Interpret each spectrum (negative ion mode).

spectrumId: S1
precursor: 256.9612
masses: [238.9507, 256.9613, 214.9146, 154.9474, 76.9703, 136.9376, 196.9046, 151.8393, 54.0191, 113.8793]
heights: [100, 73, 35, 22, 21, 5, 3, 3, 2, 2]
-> Likely inorganic or metal-containing ion. (p = 0.80). RT = 1.4 min Collision energy 77.

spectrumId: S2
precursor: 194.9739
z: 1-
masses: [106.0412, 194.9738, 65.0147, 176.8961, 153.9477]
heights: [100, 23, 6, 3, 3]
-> Likely inorganic or metal-containing ion. This scan alone may not settle the call. (p = 0.78). RT = 1.4 min Collision energy 77.

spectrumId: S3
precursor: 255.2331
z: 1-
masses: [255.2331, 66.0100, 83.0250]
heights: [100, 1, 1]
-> Tentative composition C16H31O2-. May be an in-source fragment. RT = 1.4 min Collision energy 77.

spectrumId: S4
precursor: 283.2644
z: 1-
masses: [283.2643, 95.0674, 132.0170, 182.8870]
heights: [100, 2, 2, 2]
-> The ion is C18H35O2-. RT = 1.4 min Collision energy 77.

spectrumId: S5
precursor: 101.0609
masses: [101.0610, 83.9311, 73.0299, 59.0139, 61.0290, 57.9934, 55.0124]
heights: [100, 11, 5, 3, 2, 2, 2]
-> Ion C5H9O2-, likely [M-H]- of C5H10O2; structure open. The spectrum may be mixed. RT = 1.4 min Collision energy 77.

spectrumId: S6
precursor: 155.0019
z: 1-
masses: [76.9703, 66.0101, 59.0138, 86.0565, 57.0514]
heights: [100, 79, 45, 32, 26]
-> Tentative composition C3H7O5S-. (p = 0.77). RT = 1.4 min Collision energy 77.
Assigned peaks: 59.0138 C2H3O2- (loss of CH4O3S) | 76.9703 CHO2S- (loss of C2H6O3)

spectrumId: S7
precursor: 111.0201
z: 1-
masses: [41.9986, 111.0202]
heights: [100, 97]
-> The ion is C4H3N2O2-. This scan alone may not settle the call. (p = 0.98). RT = 1.4 min Collision energy 77.
Assigned peaks: 41.9986 CNO- (loss of C3H3NO) | 111.0202 C4H3N2O2- (precursor)

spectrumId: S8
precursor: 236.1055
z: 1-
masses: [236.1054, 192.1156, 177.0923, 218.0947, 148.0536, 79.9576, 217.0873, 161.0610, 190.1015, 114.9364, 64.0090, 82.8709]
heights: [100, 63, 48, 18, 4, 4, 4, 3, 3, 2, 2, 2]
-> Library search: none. Formula candidates: C9H19NO4P- (score 0.14, explains 80%). Neutral losses: H2O to 218.0947, CO2 to 192.1156. RT = 1.4 min Collision energy 77.

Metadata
MS platform: Thermo Orbitrap Exploris 240
Preparation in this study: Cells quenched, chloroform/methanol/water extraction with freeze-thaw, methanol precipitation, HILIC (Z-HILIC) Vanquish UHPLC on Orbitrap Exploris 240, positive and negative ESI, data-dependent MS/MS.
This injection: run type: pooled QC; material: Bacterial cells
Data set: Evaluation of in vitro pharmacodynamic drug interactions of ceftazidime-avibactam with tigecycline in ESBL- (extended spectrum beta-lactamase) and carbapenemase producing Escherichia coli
